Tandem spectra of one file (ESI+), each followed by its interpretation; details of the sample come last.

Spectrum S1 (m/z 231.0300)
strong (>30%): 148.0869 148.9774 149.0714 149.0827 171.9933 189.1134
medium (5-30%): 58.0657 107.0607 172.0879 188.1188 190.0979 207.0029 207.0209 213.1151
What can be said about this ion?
No annotation. It comes off at 11.8 min.

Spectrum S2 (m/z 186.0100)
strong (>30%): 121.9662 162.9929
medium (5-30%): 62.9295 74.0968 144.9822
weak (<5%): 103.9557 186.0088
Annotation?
Likely inorganic or metal-containing ion. It comes off at 11.8 min.

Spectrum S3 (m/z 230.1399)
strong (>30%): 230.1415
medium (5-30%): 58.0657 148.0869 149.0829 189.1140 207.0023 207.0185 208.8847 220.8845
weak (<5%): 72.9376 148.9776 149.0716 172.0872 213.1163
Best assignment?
Ion formula C12H16N5+; adduct and structure open. This scan alone may not settle the call. It comes off at 11.8 min.
Peak assignments: 58.0657 = C3H8N+ (C9H8N4 lost); 148.0869 = C8H10N3+ (C4H6N2 lost); 149.0829 = C7H9N4+ (C5H7N lost); 172.0872 = C10H10N3+ (C2H6N2 lost); 189.1140 = C10H13N4+ (C2H3N lost); 230.1415 = C12H16N5+ precursor

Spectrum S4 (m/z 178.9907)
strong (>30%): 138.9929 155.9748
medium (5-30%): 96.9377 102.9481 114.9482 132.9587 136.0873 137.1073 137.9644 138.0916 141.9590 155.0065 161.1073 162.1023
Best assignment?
Likely inorganic or metal-containing ion. This scan alone may not settle the call. It comes off at 11.8 min.

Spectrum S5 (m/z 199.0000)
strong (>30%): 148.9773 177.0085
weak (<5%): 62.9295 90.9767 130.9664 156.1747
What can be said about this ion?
Likely inorganic or metal-containing ion. This scan alone may not settle the call. It comes off at 11.8 min.

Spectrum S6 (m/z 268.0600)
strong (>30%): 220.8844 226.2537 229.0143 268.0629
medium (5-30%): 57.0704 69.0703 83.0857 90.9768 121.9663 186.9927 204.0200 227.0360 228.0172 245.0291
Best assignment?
Fragments with one fitting formula: 83.0857 C6H11+, 69.0703 C5H9+, 57.0704 C4H9+. It comes off at 11.8 min.

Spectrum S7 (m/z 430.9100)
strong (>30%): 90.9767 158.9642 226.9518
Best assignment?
Likely inorganic or metal-containing ion. It comes off at 11.8 min.

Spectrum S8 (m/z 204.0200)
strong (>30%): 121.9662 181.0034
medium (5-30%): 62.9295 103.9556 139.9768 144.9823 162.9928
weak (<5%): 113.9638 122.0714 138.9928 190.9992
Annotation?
Likely metal adduct ion. It comes off at 11.8 min.

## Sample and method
Source: Mus musculus
Acquired on: Q Exactive
Study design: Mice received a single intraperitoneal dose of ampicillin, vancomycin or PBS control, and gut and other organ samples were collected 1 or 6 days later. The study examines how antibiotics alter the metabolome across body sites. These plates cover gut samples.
Run details: method: reverse phase C18, positive ESI, Q Exactive; extract: methanol-water (1:1); material: stomach
Dataset: ABX 3D Mouse Plates 1-16
Keywords: 3DMouse
